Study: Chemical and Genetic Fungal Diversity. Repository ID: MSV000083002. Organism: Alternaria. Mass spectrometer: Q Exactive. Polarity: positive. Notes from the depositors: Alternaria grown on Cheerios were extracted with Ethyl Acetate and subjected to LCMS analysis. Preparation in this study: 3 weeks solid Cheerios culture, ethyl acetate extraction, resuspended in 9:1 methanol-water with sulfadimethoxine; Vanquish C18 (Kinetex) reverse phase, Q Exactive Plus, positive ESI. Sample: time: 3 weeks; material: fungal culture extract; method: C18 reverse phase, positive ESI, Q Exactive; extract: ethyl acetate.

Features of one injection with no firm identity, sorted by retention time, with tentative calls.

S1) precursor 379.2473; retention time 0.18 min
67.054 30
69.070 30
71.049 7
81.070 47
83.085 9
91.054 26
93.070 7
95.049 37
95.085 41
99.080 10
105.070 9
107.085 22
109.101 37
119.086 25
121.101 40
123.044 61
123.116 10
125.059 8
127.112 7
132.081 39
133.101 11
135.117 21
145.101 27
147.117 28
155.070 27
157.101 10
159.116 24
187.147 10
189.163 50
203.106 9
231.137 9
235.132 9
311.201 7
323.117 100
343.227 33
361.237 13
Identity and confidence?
Likely formula C22H34O5 ([M+H]+, ion C22H35O5+). Class: Prenol lipids. Estimated probability 0.95.
Peak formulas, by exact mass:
  361.237 C22H33O4+ loss of H2O
  343.227 C22H31O3+ loss of 2 H2O
  311.201 C21H27O2+ loss of CH8O3
  235.132 C14H19O3+
  231.137 C15H19O2+
  203.106 C13H15O2+
  189.163 C14H21+
  187.147 C14H19+
  159.116 C12H15+
  157.101 C12H13+
  155.070 C8H11O3+
  147.117 C11H15+
  145.101 C11H13+
  135.117 C10H15+
  133.101 C10H13+
  127.112 C8H15O+
  125.059 C7H9O2+
  123.116 C9H15+
  123.044 C7H7O2+
  121.101 C9H13+
  119.086 C9H11+
  109.101 C8H13+
  107.085 C8H11+
  105.070 C8H9+
  99.080 C6H11O+
  95.085 C7H11+
  95.049 C6H7O+
  93.070 C7H9+
  91.054 C7H7+
  83.085 C6H11+
  81.070 C6H9+
  71.049 C4H7O+
  69.070 C5H9+
  67.054 C5H7+

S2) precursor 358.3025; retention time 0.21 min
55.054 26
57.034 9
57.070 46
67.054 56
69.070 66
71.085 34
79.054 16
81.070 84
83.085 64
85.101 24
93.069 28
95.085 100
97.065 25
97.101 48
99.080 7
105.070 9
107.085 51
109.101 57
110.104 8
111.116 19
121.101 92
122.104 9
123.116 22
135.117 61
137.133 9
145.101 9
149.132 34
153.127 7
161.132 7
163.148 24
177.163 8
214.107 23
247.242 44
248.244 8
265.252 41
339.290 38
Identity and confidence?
Low-mass fragments fit 153.127 C10H17O+, 149.132 C11H17+, 145.101 C11H13+, 137.133 C10H17+, 135.117 C10H15+, 123.116 C9H15+, 121.101 C9H13+, 111.116 C8H15+, 109.101 C8H13+, 107.085 C8H11+, 105.070 C8H9+, 99.080 C6H11O+, 97.101 C7H13+, 97.065 C6H9O+, 95.085 C7H11+, 93.069 C7H9+, 85.101 C6H13+, 83.085 C6H11+, 81.070 C6H9+, 79.054 C6H7+, 71.085 C5H11+, 69.070 C5H9+, 67.054 C5H7+, 57.070 C4H9+, 57.034 C3H5O+, 55.054 C4H7+. No formula scored well. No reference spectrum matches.

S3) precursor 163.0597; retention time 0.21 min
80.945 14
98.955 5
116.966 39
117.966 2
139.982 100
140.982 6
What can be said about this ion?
Ion formula probably C6H11O5+. Some main peaks are unassigned, so the spectrum may be mixed.

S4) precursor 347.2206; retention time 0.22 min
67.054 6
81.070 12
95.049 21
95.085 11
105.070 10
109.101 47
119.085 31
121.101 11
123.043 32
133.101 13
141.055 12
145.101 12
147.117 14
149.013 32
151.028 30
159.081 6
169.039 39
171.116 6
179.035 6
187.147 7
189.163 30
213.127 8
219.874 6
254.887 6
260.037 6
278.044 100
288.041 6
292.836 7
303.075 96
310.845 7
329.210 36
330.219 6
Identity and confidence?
Likely formula C21H30O4 ([M+H]+, ion C21H31O4+).

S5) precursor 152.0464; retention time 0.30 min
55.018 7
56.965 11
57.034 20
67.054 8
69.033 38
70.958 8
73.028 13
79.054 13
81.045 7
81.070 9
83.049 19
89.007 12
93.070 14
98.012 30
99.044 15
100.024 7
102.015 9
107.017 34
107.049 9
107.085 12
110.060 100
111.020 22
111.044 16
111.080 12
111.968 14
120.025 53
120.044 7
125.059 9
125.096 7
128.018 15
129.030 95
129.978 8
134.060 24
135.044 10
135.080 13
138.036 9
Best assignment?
Low-mass fragments fit 111.044 C6H7O2+, 107.049 C7H7O+, 99.044 C5H7O2+, 83.049 C5H7O+, 81.045 C4H5N2+, 79.054 C6H7+, 73.028 C3H5O2+, 69.033 C4H5O+, 57.034 C3H5O+, 55.018 C3H3O+. No formula scored well. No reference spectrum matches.

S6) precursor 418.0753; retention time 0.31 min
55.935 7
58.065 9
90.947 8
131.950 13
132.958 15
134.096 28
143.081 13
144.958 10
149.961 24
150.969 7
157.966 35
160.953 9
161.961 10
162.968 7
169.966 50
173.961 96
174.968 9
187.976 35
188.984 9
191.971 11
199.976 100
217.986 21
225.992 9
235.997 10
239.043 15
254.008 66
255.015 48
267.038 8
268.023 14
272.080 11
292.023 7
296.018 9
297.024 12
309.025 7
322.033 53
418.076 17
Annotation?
Likely inorganic or metal-containing ion. Estimated probability 0.80.

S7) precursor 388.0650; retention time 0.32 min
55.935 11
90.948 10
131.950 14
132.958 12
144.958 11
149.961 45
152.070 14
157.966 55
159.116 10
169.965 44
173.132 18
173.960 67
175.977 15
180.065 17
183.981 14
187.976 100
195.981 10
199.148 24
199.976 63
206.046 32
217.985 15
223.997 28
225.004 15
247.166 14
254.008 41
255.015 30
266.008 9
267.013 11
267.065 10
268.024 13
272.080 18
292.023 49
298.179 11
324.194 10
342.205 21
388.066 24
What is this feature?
Low-mass fragments fit 173.132 C13H17+, 159.116 C12H15+, 152.070 C8H10NO2+. No formula scored well. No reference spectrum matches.

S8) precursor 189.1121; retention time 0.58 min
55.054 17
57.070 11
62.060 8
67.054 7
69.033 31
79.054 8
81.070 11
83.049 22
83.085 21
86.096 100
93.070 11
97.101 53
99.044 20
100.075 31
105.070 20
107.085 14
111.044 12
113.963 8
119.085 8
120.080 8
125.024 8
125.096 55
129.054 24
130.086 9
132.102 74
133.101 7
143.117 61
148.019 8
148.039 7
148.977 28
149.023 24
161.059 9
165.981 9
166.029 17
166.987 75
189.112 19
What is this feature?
Mass differences fit CH2O2 + H2O to 125.096, C5H8O4 to 57.070. Low-mass fragments fit 143.117 C7H15N2O+, 132.102 C6H14NO2+, 130.086 C6H12NO2+, 129.054 C6H9O3+, 125.096 C8H13O+, 120.080 C8H10N+, 99.044 C5H7O2+, 97.101 C7H13+, 86.096 C5H12N+, 83.085 C6H11+, 83.049 C5H7O+, 81.070 C6H9+, 69.033 C4H5O+, 67.054 C5H7+, 57.070 C4H9+, 55.054 C4H7+. No formula scored well. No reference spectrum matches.
